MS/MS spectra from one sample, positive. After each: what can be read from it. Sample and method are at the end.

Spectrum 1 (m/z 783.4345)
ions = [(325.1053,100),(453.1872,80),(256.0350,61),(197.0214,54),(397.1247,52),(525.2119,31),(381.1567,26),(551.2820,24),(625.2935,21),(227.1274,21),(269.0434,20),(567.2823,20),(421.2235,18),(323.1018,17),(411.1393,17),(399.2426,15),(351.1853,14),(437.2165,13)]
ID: Tentative composition C39H68KO13+. Another ion of the same compound would help confirm this. tR 7.8 min.
Peak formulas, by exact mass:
551.2820 C24H48KO11+
525.2119 C24H38KO10+
453.1872 C21H34KO8+
421.2235 C23H33O7+
381.1567 C19H25O8+
325.1053 C14H22KO6+
227.1274 C12H19O4+
197.0214 C7H10KO4+

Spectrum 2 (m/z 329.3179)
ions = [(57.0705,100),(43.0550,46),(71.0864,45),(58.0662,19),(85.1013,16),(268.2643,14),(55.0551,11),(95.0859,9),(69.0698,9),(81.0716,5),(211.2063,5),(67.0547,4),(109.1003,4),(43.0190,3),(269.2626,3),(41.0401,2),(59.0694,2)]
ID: Ion C19H41N2O2+, likely [M+H]+ of C19H40N2O2; structure open. Likely class: Fatty Acyls. tR 7.9 min.
Peak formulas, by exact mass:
268.2643 C17H34NO+ (C2H7NO lost)
211.2063 C14H27O+
95.0859 C7H11+
85.1013 C6H13+
71.0864 C5H11+
69.0698 C5H9+
57.0705 C4H9+
55.0551 C4H7+
43.0550 C3H7+
Ranked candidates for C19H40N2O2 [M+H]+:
N,N-dimethyl-3-(tetradecanoylamino)propan-1-amine oxide, CCCCCCCCCCCCCC(=O)NCCC[N+](C)(C)[O-] (30%)
not listed (70%)

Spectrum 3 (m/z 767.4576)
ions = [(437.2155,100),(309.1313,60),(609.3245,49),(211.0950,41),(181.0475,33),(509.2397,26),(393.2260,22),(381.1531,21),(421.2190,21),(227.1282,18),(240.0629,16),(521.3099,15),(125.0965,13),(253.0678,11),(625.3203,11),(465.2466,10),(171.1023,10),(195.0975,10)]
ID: By mass alone: 171.1023 C9H15O3+, 125.0965 C8H13O+. No formula scored well. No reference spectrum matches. tR 7.9 min.

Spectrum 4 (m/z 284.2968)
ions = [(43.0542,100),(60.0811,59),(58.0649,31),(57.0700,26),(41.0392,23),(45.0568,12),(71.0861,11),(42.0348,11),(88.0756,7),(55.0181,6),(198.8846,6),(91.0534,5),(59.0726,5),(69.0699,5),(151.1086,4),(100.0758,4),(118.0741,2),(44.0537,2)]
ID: Tentative composition C18H38NO+. tR 7.9 min.
Peak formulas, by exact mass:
88.0756 C4H10NO+
71.0861 C5H11+
69.0699 C5H9+
60.0811 C3H10N+
58.0649 C3H8N+
57.0700 C4H9+
55.0181 C3H3O+
43.0542 C3H7+
42.0348 C2H4N+
41.0392 C3H5+
Ranked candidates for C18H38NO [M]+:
CCCCCCCCCCCCCCC(=O)[N+](C)(C)C (in silico) (10%)
CCCCCCCCCCCCCC(=O)C[N+](C)(C)C (in silico) (6%)
not listed (84%)

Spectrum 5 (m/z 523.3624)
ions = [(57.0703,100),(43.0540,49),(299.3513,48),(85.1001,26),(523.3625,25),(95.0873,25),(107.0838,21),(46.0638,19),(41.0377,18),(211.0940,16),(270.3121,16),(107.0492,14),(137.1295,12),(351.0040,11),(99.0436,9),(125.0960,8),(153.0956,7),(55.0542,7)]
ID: By mass alone: 107.0492 C7H7O+, 57.0703 C4H9+, 55.0542 C4H7+, 43.0540 C3H7+. No formula scored well. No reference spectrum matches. tR 7.9 min.

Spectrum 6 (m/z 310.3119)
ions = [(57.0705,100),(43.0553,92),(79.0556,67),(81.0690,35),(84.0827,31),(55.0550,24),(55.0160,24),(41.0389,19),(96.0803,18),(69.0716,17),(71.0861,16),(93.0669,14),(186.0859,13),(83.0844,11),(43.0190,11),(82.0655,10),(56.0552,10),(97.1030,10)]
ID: Tentative composition C20H40NO+. This scan alone may not settle the call. tR 8.0 min.

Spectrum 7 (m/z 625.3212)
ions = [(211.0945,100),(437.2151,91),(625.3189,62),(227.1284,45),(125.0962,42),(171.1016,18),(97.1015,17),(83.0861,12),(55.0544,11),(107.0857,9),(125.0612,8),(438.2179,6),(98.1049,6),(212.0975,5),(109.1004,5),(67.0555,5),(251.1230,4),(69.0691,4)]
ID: Tentative composition C30H50NaO12+. tR 8.1 min.
Peak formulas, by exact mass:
625.3189 C30H50NaO12+ (precursor)
227.1284 C12H19O4+
211.0945 C9H16NaO4+
171.1016 C9H15O3+
125.0962 C8H13O+
109.1004 C8H13+
107.0857 C8H11+
97.1015 C7H13+
83.0861 C6H11+
55.0544 C4H7+

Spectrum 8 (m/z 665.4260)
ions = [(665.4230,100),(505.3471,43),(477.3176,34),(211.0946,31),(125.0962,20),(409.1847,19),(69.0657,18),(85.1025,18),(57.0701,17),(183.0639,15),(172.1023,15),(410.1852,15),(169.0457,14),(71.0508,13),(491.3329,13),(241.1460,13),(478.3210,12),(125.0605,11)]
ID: By mass alone: 125.0962 C8H13O+, 125.0605 C7H9O2+, 57.0701 C4H9+. No formula scored well. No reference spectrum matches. tR 8.1 min.

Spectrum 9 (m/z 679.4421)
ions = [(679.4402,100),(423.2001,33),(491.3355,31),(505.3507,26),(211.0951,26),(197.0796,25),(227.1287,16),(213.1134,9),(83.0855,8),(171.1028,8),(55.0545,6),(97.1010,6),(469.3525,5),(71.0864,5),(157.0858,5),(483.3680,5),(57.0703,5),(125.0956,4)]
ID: Tentative composition C36H64NaO10+. tR 8.1 min.
Peak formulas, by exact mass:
679.4402 C36H64NaO10+ (precursor)
423.2001 C20H32NaO8+
227.1287 C12H19O4+
213.1134 C11H17O4+
211.0951 C9H16NaO4+
197.0796 C8H14NaO4+
157.0858 C8H13O3+
125.0956 C8H13O+
97.1010 C7H13+
83.0855 C6H11+
71.0864 C5H11+
57.0703 C4H9+
55.0545 C4H7+

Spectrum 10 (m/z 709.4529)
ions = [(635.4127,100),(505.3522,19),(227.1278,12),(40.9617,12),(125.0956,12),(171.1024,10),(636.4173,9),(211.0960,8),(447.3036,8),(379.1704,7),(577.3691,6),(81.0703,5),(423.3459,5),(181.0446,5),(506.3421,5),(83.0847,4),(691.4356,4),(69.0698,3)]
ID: By mass alone: 171.1024 C9H15O3+, 81.0703 C6H9+. No formula scored well. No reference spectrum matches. tR 8.2 min.

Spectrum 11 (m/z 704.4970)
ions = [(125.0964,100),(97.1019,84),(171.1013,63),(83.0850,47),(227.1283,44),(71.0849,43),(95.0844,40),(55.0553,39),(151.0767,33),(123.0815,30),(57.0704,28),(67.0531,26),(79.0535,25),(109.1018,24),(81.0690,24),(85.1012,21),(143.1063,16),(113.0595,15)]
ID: Tentative composition C37H70NO11+. Another ion of the same compound would help confirm this. tR 8.2 min.
Peak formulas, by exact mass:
227.1283 C12H19O4+
171.1013 C9H15O3+
143.1063 C8H15O2+
125.0964 C8H13O+
123.0815 C8H11O+
113.0595 C6H9O2+
109.1018 C8H13+
97.1019 C7H13+
85.1012 C6H13+
83.0850 C6H11+
81.0690 C6H9+
79.0535 C6H7+
71.0849 C5H11+
57.0704 C4H9+
55.0553 C4H7+

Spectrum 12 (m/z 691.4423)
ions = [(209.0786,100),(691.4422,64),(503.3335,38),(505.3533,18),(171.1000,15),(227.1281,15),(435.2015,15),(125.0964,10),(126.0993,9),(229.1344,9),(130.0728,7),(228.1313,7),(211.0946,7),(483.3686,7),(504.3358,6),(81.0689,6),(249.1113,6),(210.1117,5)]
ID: Ion C37H64NaO10+, likely [M+Na]+ of C37H64O10; structure open. Another ion of the same compound would help confirm this. tR 8.2 min.
Peak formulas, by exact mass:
691.4422 C37H64NaO10+ (precursor)
505.3533 C30H49O6+
503.3335 C28H48NaO6+
435.2015 C21H32NaO8+
227.1281 C12H19O4+
211.0946 C9H16NaO4+
209.0786 C9H14NaO4+
171.1000 C7H16NaO3+
125.0964 C8H13O+

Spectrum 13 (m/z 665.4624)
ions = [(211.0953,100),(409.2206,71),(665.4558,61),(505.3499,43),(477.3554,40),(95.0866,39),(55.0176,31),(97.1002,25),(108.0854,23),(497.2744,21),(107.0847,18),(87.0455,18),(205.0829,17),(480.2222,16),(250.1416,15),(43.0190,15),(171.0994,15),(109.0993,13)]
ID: By mass alone: 55.0176 C3H3O+. No formula scored well. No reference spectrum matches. tR 8.4 min.

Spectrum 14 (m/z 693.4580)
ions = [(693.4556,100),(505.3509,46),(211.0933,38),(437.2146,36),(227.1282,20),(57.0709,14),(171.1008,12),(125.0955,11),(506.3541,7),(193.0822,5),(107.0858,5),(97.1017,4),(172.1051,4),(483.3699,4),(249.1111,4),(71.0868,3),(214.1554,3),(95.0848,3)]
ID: Tentative composition C37H66NaO10+. tR 8.4 min.
Peak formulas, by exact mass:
693.4556 C37H66NaO10+ (precursor)
483.3699 C28H51O6+
437.2146 C21H34NaO8+
227.1282 C12H19O4+
211.0933 C9H16NaO4+
171.1008 C9H15O3+
125.0955 C8H13O+
107.0858 C8H11+
97.1017 C7H13+
95.0848 C7H11+
57.0709 C4H9+

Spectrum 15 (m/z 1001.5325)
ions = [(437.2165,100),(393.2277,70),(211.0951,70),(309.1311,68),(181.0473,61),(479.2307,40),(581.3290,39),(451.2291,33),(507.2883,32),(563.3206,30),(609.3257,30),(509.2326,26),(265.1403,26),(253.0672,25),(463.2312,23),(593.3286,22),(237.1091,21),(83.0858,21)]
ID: By mass alone: 83.0858 C6H11+. No formula scored well. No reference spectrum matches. tR 8.4 min.

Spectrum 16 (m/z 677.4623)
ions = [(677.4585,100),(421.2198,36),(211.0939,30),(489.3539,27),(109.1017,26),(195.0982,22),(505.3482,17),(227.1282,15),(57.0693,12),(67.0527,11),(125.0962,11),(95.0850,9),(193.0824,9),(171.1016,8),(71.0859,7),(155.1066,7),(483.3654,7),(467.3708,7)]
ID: Tentative composition C37H66NaO9+. tR 8.6 min.
Peak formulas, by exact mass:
677.4585 C37H66NaO9+ (precursor)
505.3482 C28H50NaO6+
489.3539 C28H50NaO5+
483.3654 C26H52NaO6+
467.3708 C26H52NaO5+
421.2198 C21H34NaO7+
227.1282 C12H19O4+
211.0939 C9H16NaO4+
171.1016 C9H15O3+
155.1066 C9H15O2+
125.0962 C8H13O+
109.1017 C8H13+
95.0850 C7H11+
71.0859 C5H11+
57.0693 C4H9+

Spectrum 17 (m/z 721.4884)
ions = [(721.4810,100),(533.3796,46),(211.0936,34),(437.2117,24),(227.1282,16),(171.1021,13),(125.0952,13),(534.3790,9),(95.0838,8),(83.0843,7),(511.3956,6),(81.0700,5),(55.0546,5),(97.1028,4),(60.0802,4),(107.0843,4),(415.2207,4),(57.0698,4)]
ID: By mass alone: 171.1021 C9H15O3+, 81.0700 C6H9+, 60.0802 C3H10N+, 57.0698 C4H9+, 55.0546 C4H7+. Tentative formulas, best first: C36H69N2O12+ 0.09. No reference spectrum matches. tR 8.6 min.

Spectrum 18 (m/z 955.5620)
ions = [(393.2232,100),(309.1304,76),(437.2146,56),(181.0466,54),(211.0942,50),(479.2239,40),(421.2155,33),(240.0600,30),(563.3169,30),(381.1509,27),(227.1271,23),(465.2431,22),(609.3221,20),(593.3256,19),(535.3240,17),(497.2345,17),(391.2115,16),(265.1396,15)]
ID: No formula scored well. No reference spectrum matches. tR 8.8 min.

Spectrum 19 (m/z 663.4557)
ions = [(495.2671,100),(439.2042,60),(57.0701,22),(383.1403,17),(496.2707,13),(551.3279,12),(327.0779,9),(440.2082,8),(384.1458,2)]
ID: [M+H]+ of C42H63O4P, probably Tris(2,4-di-tert-butylphenyl)phosphate, CC(C)(C)c1ccc(OP(=O)(Oc2ccc(C(C)(C)C)cc2C(C)(C)C)Oc2ccc(C(C)(C)C)cc2C(C)(C)C)c(C(C)(C)C)c1. Likely class: Organic phosphoric acids and derivatives. tR 9.1 min.
Peak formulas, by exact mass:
551.3279 C34H48O4P+
495.2671 C30H40O4P+
439.2042 C26H32O4P+
383.1403 C22H24O4P+
327.0779 C18H16O4P+
57.0701 C4H9+ from *C(C)(C)C
Ranked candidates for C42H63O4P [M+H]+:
Tris(2,4-di-tert-butylphenyl)phosphate, CC(C)(C)c1ccc(OP(=O)(Oc2ccc(C(C)(C)C)cc2C(C)(C)C)Oc2ccc(C(C)(C)C)cc2C(C)(C)C)c(C(C)(C)C)c1 (82%)
not listed (18%)

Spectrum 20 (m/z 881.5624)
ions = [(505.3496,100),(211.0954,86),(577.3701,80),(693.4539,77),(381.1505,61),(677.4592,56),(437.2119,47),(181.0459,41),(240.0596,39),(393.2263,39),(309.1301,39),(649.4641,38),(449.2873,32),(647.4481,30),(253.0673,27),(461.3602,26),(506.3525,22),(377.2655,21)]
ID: No formula scored well. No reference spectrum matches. tR 9.4 min.

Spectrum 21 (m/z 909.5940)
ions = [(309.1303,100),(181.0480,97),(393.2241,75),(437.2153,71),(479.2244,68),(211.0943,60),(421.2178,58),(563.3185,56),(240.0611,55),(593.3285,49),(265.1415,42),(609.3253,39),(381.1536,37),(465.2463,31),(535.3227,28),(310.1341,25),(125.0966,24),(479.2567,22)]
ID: By mass alone: 125.0966 C8H13O+. No formula scored well. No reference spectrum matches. tR 9.5 min.

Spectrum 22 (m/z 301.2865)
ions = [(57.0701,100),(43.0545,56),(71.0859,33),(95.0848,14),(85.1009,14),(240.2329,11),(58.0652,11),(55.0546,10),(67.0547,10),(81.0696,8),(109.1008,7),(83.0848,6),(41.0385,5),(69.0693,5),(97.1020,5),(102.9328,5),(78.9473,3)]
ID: [M+H]+ of C17H36N2O2; a weak lead is lauramidopropyl dimethylamine oxide, CCCCCCCCCCCC(=O)NCCC[N+](C)(C)[O-] or something close to it. tR 9.5 min.
Peak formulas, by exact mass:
240.2329 C15H30NO+ (C2H7NO lost)
109.1008 C8H13+
97.1020 C7H13+
95.0848 C7H11+
85.1009 C6H13+
83.0848 C6H11+
81.0696 C6H9+
71.0859 C5H11+
69.0693 C5H9+
67.0547 C5H7+
58.0652 C3H8N+
57.0701 C4H9+
55.0546 C4H7+
43.0545 C3H7+
41.0385 C3H5+
Ranked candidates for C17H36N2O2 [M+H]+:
lauramidopropyl dimethylamine oxide, CCCCCCCCCCCC(=O)NCCC[N+](C)(C)[O-] (30%)
1-(dodecanoylamino)-N,N-dimethylpropan-1-amine oxide, CCCCCCCCCCCC(=O)NC(CC)[N+](C)(C)[O-] (6%)
not listed (64%)

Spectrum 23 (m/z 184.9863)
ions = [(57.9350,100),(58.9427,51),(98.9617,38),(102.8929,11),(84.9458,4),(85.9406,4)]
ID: Likely inorganic or metal-containing ion. tR 9.6 min.

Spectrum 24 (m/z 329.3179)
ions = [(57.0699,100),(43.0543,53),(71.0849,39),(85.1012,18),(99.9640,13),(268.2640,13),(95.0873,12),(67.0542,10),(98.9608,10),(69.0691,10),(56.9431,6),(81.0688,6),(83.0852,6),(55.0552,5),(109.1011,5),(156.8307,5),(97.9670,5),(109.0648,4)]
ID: Ion C19H41N2O2+, likely [M+H]+ of C19H40N2O2; structure open. Likely class: Fatty Acyls. tR 9.6 min.
Peak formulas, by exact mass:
268.2640 C17H34NO+ (C2H7NO lost)
109.1011 C8H13+
109.0648 C7H9O+
85.1012 C6H13+
83.0852 C6H11+
71.0849 C5H11+
69.0691 C5H9+
67.0542 C5H7+
57.0699 C4H9+
55.0552 C4H7+
43.0543 C3H7+
Ranked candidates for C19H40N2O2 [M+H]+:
N,N-dimethyl-3-(tetradecanoylamino)propan-1-amine oxide, CCCCCCCCCCCCCC(=O)NCCC[N+](C)(C)[O-] (30%)
not listed (70%)

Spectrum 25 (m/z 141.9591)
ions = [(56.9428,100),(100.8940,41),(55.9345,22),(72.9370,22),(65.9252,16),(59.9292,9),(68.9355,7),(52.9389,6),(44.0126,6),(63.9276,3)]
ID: Likely inorganic or metal-containing ion. tR 9.6 min.

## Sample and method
Preparation in this study: Apple peel and flesh extracted together with methanol; reverse-phase C18 LC, Agilent 6545 Q-TOF, positive ESI, iterative data-dependent MS/MS at 20 and 40 eV collision energy.
This injection: run type: pooled QC; method: positive ESI, C18, iterative data-dependent MS/MS, collision energy 40 eV
Data set: Apple Fruit Methanolic Extraction of Metabolites - Data Dependent LC-MSMS
Keywords: apple, methanol, fruit, food, metabolomics
